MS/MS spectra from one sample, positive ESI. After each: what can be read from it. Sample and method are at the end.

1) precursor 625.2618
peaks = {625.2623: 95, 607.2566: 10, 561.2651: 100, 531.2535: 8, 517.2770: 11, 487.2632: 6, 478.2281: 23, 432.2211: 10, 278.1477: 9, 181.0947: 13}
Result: Tentative composition C25H42N6NaO9S+. Likely class: Polypeptides. This ion alone may not settle the call. It comes off at 61 s.
Peaks: m/z 181.0947 C7H14N2NaO2+; m/z 625.2623 precursor

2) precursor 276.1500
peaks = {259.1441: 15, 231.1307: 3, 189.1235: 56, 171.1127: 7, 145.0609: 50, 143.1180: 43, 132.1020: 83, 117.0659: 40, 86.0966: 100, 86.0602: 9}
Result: By mass alone: 117.0659 C4H9N2O2+, 86.0966 C5H12N+. It comes off at 43 s.

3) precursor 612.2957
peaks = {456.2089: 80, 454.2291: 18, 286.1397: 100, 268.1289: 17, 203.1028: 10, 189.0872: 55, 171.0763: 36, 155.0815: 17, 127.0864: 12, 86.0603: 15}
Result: Tentative composition C26H42N7O10+. This scan alone may not settle the call. It comes off at 46 s.
Peaks: m/z 86.0603 C4H8NO+; m/z 127.0864 C6H11N2O+; m/z 155.0815 C7H11N2O2+; m/z 171.0763 C7H11N2O3+; m/z 189.0872 C7H13N2O4+; m/z 203.1028 C8H15N2O4+; m/z 268.1289 C12H18N3O4+; m/z 454.2291 C20H32N5O7+ loss of C6H10N2O3; m/z 456.2089 C19H30N5O8+ loss of C7H12N2O2

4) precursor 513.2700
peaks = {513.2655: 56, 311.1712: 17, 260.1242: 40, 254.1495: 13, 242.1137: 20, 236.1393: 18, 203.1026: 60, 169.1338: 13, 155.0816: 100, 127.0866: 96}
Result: Likely CC(C)C(NC(=O)C1CCCN1C(=O)CN)C(=O)NCC(=O)N1CCCC1C(=O)NC(CO)C(=O)O or a close isomer (C22H36N6O8, [M+H]+). Likely class: Polypeptides. It comes off at 45 s.
Peaks: m/z 127.0866 C6H11N2O+; m/z 155.0816 C7H11N2O2+; m/z 169.1338 C9H17N2O+; m/z 203.1026 C8H15N2O4+; m/z 236.1393 C12H18N3O2+; m/z 242.1137 C10H16N3O4+; m/z 254.1495 C12H20N3O3+; m/z 260.1242 C10H18N3O5+; m/z 513.2655 precursor
Ranked candidates for C22H36N6O8 [M+H]+: CC(C)C(NC(=O)C1CCCN1C(=O)CN)C(=O)NCC(=O)N1CCCC1C(=O)NC(CO)C(=O)O 0.72; not listed 0.28

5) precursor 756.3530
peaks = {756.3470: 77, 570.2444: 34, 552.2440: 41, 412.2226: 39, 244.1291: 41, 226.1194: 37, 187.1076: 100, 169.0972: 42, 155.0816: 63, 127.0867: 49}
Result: No confident match or formula. It comes off at 78 s.

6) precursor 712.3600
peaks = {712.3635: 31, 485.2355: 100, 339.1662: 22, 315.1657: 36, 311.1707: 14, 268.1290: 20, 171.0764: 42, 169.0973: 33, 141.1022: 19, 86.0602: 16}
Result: By mass alone: 171.0764 C7H11N2O3+, 86.0602 C4H8NO+. It comes off at 76 s.

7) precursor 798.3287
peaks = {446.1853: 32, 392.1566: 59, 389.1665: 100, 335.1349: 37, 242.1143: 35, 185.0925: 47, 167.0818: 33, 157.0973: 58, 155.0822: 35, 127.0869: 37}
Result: By mass alone: 157.0973 C7H13N2O2+, 127.0869 C6H11N2O+. It comes off at 85 s.

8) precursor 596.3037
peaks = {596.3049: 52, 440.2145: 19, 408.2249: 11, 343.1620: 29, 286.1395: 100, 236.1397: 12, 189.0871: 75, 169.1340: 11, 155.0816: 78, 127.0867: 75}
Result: C26H42N7O9+; most likely C26H41N7O9 as [M+H]+. No structure assigned. It comes off at 64 s.
Peaks: m/z 127.0867 C6H11N2O+; m/z 155.0816 C7H11N2O2+; m/z 169.1340 C9H17N2O+; m/z 189.0871 C7H13N2O4+; m/z 236.1397 C12H18N3O2+; m/z 286.1395 C12H20N3O5+; m/z 343.1620 C14H23N4O6+; m/z 440.2145 C19H30N5O7+ loss of C7H12N2O2; m/z 596.3049 precursor
Ranked candidates for C26H41N7O9 [M+H]+: CC(C)C(NC(=O)C1CCCN1C(=O)CN)C(=O)NCC(=O)N1CCCC1C(=O)N1CC(O)CC1C(=O)NCC(=O)O (in silico) 0.13; not listed 0.87

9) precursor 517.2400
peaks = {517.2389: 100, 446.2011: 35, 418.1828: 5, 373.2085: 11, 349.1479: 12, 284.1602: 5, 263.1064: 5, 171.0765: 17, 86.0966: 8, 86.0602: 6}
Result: Tentative composition C22H34N6NaO7+. This ion alone may not settle the call. It comes off at 45 s.
Peaks: m/z 86.0602 C4H8NO+; m/z 86.0966 C5H12N+; m/z 171.0765 C7H11N2O3+; m/z 284.1602 C13H22N3O4+; m/z 517.2389 precursor

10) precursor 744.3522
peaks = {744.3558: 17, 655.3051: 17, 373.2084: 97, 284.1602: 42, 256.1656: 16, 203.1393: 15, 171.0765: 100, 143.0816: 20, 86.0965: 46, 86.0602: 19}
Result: Tentative composition C30H50N9O13+. It comes off at 92 s.
Peaks: m/z 86.0602 C4H8NO+; m/z 86.0965 C5H12N+; m/z 143.0816 C6H11N2O2+; m/z 171.0765 C7H11N2O3+; m/z 203.1393 C9H19N2O3+; m/z 256.1656 C12H22N3O3+; m/z 284.1602 C13H22N3O4+; m/z 655.3051 C27H43N8O11+ loss of C3H7NO2; m/z 744.3558 precursor

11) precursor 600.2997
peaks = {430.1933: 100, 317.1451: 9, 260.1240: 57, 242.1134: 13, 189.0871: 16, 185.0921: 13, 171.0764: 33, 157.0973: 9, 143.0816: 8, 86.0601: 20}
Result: C25H42N7O10+; most likely C25H41N7O10 as [M+H]+. No structure assigned. It comes off at 92 s.
Peaks: m/z 86.0601 C4H8NO+; m/z 143.0816 C6H11N2O2+; m/z 157.0973 C7H13N2O2+; m/z 171.0764 C7H11N2O3+; m/z 185.0921 C8H13N2O3+; m/z 189.0871 C7H13N2O4+; m/z 242.1134 C10H16N3O4+; m/z 260.1240 C10H18N3O5+; m/z 430.1933 C17H28N5O8+ loss of C8H14N2O2

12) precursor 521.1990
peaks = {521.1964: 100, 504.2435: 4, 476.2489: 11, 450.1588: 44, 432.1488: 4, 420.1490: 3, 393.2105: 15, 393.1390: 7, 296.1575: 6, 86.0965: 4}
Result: C20H30N6NaO9+; most likely C20H30N6O9 as [M+Na]+. No structure assigned. It comes off at 45 s.
Peaks: m/z 86.0965 C5H12N+; m/z 420.1490 C16H23N5NaO7+ loss of C4H7NO2; m/z 432.1488 C17H23N5NaO7+ loss of C3H7NO2; m/z 450.1588 C17H25N5NaO8+ loss of C3H5NO; m/z 521.1964 precursor

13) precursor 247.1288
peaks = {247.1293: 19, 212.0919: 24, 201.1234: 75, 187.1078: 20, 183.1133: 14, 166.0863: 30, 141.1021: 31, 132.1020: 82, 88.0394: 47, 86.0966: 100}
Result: C10H19N2O5+; most likely C10H18N2O5 as [M+H]+. No structure assigned. It comes off at 48 s.
Peaks: m/z 86.0966 C5H12N+ loss of C5H7NO5; m/z 88.0394 C3H6NO2+ loss of C7H13NO3; m/z 132.1020 C6H14NO2+ loss of C4H5NO3; m/z 141.1021 C7H13N2O+ loss of C3H6O4; m/z 166.0863 C9H12NO2+ loss of CH7NO3; m/z 183.1133 C9H15N2O2+ loss of CH2O2 + H2O; m/z 187.1078 C8H15N2O3+ loss of C2H4O2; m/z 201.1234 C9H17N2O3+ loss of CH2O2; m/z 212.0919 C10H14NO4+ loss of H2O + NH3; m/z 247.1293 precursor
Ranked candidates for C10H18N2O5 [M+H]+: aspartylleucine, CC(C)CC(NC(=O)C(N)CC(=O)O)C(=O)O 0.30; Asp-Ile, CCC(C)C(NC(=O)C(N)CC(=O)O)C(=O)O 0.23; not listed 0.47

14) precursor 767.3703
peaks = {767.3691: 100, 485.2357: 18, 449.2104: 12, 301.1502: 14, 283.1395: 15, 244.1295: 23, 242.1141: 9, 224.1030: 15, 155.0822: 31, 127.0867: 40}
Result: Tentative composition C32H51N10O12+. It comes off at 64 s.
Peaks: m/z 127.0867 C6H11N2O+; m/z 155.0822 C7H11N2O2+; m/z 224.1030 C10H14N3O3+; m/z 767.3691 precursor
Ranked candidates for C32H50N10O12 [M+H]+: CC(NC(=O)C1CCCN1C(=O)CN)C(=O)NCC(=O)N1CCCC1C(=O)NC(CO)C(=O)NCC(=O)N1CCCC1C(=O)NC(C)C(=O)NCC(=O)O (in silico) 0.12; not listed 0.88

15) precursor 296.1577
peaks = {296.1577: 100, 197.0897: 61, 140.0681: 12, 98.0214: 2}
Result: C12H23N3NaO4+; most likely C12H23N3O4 as [M+Na]+. No structure assigned. It comes off at 54 s.
Peaks: m/z 140.0681 C5H11NNaO2+ loss of C7H12N2O2; m/z 197.0897 C7H14N2NaO3+ loss of C5H9NO; m/z 296.1577 precursor
Ranked candidates for C12H23N3O4 [M+Na]+: Gly-Val-Val, CC(C)C(NC(=O)C(NC(=O)CN)C(C)C)C(=O)O 0.49; not listed 0.51

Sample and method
Organism or sample type: Pseudomonas chlororaphis
Acquired on: Q Exactive
Time: 24 h
Treatment: monoculture
Strain: PCL1606
Medium: King's B agar
Dataset: PCL1606-amyloliquefaciens defin
Tags: bacterial interactions
Accession: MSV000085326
